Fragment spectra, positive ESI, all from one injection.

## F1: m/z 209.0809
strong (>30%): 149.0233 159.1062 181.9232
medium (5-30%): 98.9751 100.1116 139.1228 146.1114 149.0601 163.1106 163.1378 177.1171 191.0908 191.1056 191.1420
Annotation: Best ion formula, uncertain: C11H13O4+. Retention time: 135 s.

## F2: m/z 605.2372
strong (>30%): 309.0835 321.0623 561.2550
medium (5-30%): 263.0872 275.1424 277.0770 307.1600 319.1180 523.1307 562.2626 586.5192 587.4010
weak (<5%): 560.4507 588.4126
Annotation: Best ion formula, uncertain: C33H34N4NaO6+. This ion alone may not settle the call. (p = 0.64). Retention time: 160 s.
Fragment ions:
- 275.1424 = C20H19O+
- 263.0872 = C10H14N3NaO4+•

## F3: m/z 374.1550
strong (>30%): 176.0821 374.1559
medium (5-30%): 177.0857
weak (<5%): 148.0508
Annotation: [M+H]+ of C19H22ClN5O; best candidate, uncertain: Trazodone, O=c1n(CCCN2CCN(c3cccc(Cl)c3)CC2)nc2ccccn12. The selected precursor is its M+2 isotope peak. (p = 0.55). Retention time: 222 s.

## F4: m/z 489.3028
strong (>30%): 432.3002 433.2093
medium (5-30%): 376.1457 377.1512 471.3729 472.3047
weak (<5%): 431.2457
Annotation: Best ion formula, uncertain: C29H44O4P+. The selected precursor is its M+2 isotope peak. Retention time: 359 s.

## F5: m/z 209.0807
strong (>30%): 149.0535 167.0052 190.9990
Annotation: Best ion formula, uncertain: C11H13O4+. Much of the strong signal is not assigned to this ion. Retention time: 396 s.

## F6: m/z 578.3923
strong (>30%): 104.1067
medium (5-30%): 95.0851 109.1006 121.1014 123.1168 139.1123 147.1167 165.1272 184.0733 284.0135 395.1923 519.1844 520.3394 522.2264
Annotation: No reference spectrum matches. No confident formula. By mass alone: 147.1167 C11H15+, 139.1123 C9H15O+, 123.1168 C9H15+, 121.1014 C9H13+, 109.1006 C8H13+, 104.1067 C5H14NO+, 95.0851 C7H11+. Retention time: 405 s.

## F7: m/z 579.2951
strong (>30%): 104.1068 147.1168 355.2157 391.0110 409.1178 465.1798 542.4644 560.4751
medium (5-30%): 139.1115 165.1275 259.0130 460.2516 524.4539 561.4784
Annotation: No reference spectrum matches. No confident formula. By mass alone: 165.1275 C11H17O+, 147.1168 C11H15+, 139.1115 C9H15O+, 104.1068 C5H14NO+. Retention time: 437 s.

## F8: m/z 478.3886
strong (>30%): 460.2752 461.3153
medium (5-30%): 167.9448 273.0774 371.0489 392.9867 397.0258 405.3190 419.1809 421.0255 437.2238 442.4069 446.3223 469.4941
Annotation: Best ion formula, uncertain: C29H52NO4+. Much of the strong signal is not assigned to this ion. Retention time: 670 s.

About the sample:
Acquired on: LTQ Velos ETD
Study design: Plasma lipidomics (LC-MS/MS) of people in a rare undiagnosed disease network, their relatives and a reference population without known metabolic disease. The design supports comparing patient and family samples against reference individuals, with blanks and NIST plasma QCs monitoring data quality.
Run type: pooled QC
Method: LC-MS/MS lipidomics positive mode
Data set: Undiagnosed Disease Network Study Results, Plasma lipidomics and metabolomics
